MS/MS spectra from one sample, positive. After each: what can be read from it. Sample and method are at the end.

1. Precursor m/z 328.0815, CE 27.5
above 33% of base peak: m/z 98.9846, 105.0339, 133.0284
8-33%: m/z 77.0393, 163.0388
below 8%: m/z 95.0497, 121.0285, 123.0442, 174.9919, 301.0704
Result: Low-mass fragments fit 123.0442 C7H7O2+, 95.0497 C6H7O+. No formula scored well. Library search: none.

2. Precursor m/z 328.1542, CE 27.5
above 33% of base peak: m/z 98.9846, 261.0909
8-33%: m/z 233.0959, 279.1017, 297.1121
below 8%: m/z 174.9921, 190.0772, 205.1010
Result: Tentative composition C19H22NO4+. Much of the strong signal is not assigned to this ion.

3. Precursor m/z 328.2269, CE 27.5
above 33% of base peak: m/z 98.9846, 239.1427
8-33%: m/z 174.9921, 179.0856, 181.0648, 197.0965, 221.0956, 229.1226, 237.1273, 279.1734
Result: Tentative composition C21H30NO2+. Much of the strong signal is not assigned to this ion.
